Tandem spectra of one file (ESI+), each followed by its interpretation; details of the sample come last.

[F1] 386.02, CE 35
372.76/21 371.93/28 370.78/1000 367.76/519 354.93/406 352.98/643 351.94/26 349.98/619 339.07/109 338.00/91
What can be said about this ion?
Reads as inorganic or metal-containing ion. It comes off at 1467 s.

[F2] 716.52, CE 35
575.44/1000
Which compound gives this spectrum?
Ion formula probably C39H75NO8P+. A better scan would help confirm this. It comes off at 2717 s.

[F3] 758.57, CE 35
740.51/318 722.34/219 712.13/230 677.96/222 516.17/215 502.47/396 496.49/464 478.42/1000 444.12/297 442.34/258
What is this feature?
Ion formula probably C42H81NO8P+. It comes off at 2663 s.

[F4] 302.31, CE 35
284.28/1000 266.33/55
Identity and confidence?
Ion formula probably C18H40NO2+. It comes off at 2272 s.

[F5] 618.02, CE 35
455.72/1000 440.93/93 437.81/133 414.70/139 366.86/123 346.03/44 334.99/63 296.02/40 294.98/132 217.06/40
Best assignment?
Reads as inorganic or metal-containing ion. It comes off at 1920 s.

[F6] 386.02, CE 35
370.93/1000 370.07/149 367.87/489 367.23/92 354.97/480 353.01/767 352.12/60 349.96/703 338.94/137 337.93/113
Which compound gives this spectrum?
Reads as inorganic or metal-containing ion. It comes off at 1411 s.

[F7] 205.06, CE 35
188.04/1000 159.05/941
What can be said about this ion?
Ion formula probably C7H13N2O3S+. It comes off at 421 s.

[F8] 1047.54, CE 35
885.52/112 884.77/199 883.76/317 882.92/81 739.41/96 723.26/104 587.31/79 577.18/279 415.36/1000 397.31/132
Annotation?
Tentatively Protodeltonin, CC(CCC1(O)OC2CC3C4CC=C5CC(OC6OC(CO)C(OC7OC(CO)C(O)C(O)C7O)C(O)C6OC6OC(C)C(O)C(O)C6O)CCC5(C)C4CCC3(C)C2C1C)COC1OC(CO)C(O)C(O)C1O or a related isomer (C51H84O23, [M+H-H2O]+). It comes off at 1460 s.

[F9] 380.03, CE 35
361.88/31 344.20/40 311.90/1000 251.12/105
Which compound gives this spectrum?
Reads as inorganic or metal-containing ion. It comes off at 1231 s.

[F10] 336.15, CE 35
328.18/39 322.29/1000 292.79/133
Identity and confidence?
Reads as multiply charged ion. Another ion of the same compound would help confirm this. It comes off at 1030 s.

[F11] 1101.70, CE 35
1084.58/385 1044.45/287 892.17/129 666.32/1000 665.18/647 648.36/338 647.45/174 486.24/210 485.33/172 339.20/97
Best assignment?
Ion formula probably C60H93N8O11+. A better scan would help confirm this. It comes off at 705 s.
Possible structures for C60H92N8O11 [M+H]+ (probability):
CCC(C)C1N=C(O)C2CCCN2C(=O)C(C(O)c2ccccc2)N(C)C(=O)C(Cc2ccccc2)N=C(O)C(C(C)C)N(C)C(=O)C(C(C)CC)OC(=O)C(C(C)C)N(C)C(=O)C(CC(C)C)N=C(O)C(C(C)C)N(C)C1=O: 0.14
CCC(C)C1OC(=O)C(C(C)(C)O)N(C)C(=O)C(CC(C)C)NC(=O)C(C(C)C)N(C)C(=O)C(CC(C)C)NC(=O)C2CCCN2C(=O)C(Cc2ccccc2)N(C)C(=O)C(Cc2ccccc2)NC(=O)C(C(C)C)N(C)C1=O: 0.09
Aureobasidin A, CCC(C)C1NC(=O)C2CCCN2C(=O)C(Cc2ccccc2)N(C)C(=O)C(Cc2ccccc2)NC(=O)C(C(C)C)N(C)C(=O)C(C(C)CC)OC(=O)C(C(C)(C)O)N(C)C(=O)C(CC(C)C)NC(=O)C(C(C)C)N(C)C1=O: 0.06
something else: 0.71

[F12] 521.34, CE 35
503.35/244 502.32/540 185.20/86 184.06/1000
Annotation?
Tentatively the lipid LPC 18:2 (C26H50NO7P, [M+H]+). What was isolated is the M+1 isotope of that ion. It comes off at 2361 s.

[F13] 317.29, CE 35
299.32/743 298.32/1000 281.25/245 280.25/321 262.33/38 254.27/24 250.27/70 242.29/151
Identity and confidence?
Ion formula probably C18H38NO3+. What was isolated is the M+1 isotope of that ion. It comes off at 2018 s.

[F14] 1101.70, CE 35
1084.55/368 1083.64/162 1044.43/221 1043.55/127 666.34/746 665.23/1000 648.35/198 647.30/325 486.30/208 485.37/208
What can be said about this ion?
Tentatively Aureobasidin A, CCC(C)C1NC(=O)C2CCCN2C(=O)C(Cc2ccccc2)N(C)C(=O)C(Cc2ccccc2)NC(=O)C(C(C)C)N(C)C(=O)C(C(C)CC)OC(=O)C(C(C)(C)O)N(C)C(=O)C(CC(C)C)NC(=O)C(C(C)C)N(C)C1=O or a related isomer (C60H92N8O11, [M+H]+). It comes off at 1960 s.
Possible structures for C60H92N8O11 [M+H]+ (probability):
Aureobasidin A, CCC(C)C1NC(=O)C2CCCN2C(=O)C(Cc2ccccc2)N(C)C(=O)C(Cc2ccccc2)NC(=O)C(C(C)C)N(C)C(=O)C(C(C)CC)OC(=O)C(C(C)(C)O)N(C)C(=O)C(CC(C)C)NC(=O)C(C(C)C)N(C)C1=O: 0.56
something else: 0.44

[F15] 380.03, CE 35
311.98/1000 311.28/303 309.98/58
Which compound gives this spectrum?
Reads as inorganic or metal-containing ion. It comes off at 906 s.

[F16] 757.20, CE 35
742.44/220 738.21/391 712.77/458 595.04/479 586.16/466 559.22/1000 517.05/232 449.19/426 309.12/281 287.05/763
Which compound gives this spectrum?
Ion formula probably C36H37O18+. It comes off at 1485 s.

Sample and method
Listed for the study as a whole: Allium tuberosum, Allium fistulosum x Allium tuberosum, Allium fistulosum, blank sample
Instrument: LTQ-FT (Thermo Fisher Scientific)
Sample metadata: organism: Allium fistulosum x Allium tuberosum; cultivar: Nakamidori; tissue: leaf
Title: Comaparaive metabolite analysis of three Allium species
